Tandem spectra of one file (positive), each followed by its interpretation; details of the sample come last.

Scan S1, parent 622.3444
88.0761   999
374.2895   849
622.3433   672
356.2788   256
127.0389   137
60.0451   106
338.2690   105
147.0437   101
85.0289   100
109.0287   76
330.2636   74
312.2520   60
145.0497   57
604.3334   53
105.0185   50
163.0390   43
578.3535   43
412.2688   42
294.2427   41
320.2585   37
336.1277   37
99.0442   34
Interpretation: Formula candidates: C29H52NO13+ (score 0.82, explains 96%). If right, neutral C29H51NO13, [M+H]+. Small ions: 109.0287 C6H5O2+, 88.0761 C4H10NO+, 85.0289 C4H5O2+, 60.0451 C2H6NO+. RT 293 s.

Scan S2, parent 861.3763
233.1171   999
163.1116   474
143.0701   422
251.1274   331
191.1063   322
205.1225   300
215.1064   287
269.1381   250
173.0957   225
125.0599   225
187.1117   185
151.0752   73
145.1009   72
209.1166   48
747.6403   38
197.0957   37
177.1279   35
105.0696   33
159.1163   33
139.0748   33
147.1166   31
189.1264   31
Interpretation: Ion formula probably C40H61O20+. RT 290 s.
Chance of each structure for C20H30O10 [2M+H]+: CC(C=CC(=O)O)=CC=CCC(OC1OC(CO)C(O)C(O)C1O)C(C)CC(=O)O, p=16% | none of these, p=84%

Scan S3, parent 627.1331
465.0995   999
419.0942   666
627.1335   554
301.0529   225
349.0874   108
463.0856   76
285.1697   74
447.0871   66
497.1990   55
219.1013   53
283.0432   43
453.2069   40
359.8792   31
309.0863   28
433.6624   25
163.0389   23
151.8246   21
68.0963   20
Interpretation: Ion formula probably C30H27O15+. This scan alone may not settle the call. RT 299 s.

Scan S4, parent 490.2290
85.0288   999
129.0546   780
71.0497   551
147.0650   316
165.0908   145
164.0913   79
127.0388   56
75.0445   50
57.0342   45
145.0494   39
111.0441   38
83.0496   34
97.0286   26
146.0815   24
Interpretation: [M+NH4]+ of C22H32O11; a weak lead is Eugenol rutinoside, C=CCc1ccc(OC2OC(COC3OC(C)C(O)C(O)C3O)C(O)C(O)C2O)c(OC)c1 or something close to it. RT 293 s.
Chance of each structure for C22H32O11 [M+NH4]+: Eugenol rutinoside, C=CCc1ccc(OC2OC(COC3OC(C)C(O)C(O)C3O)C(O)C(O)C2O)c(OC)c1, p=35% | none of these, p=65%

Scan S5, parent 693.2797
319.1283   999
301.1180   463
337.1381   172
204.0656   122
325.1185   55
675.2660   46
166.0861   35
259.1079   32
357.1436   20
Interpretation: C35H41N4O11+; most likely C35H40N4O11 as [M+H]+. No structure assigned. RT 290 s.
Chance of each structure for C35H40N4O11 [M+H]+: COC(=O)C1C(=O)c2c([nH]c(Cc3[nH]c(C=O)c(C)c3CCO)c2C)C1c1[nH]c(C=C2NC(=O)C(C(O)CO)=C2CO)c(C)c1CCC(=O)O (in silico), p=11% | none of these, p=89%

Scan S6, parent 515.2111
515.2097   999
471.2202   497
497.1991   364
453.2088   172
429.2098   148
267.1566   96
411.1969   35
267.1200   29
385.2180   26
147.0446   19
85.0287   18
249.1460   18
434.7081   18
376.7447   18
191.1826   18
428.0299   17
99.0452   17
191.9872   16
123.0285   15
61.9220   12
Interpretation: C22H36NaO12+; most likely C22H36O12 as [M+Na]+. No structure assigned. RT 287 s.

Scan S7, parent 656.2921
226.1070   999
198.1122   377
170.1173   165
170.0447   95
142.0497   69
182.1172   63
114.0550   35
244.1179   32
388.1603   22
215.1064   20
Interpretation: Ion formula probably C31H46NO14+. This ion alone may not settle the call. RT 291 s.

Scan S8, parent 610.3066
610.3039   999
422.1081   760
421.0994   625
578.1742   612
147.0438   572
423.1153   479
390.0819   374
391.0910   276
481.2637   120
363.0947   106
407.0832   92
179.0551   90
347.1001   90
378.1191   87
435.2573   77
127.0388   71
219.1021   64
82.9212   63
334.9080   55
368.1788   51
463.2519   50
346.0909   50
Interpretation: The ion is C27H48NO14+. This scan alone may not settle the call. RT 287 s.

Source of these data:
Sample origin: Euonymus atropurpureus
Acquired on: Orbitrap Fusion
Setting: botanical garden, adult live plants
Material: leaf
Study: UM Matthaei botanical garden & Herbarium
Tags: Plant peptides
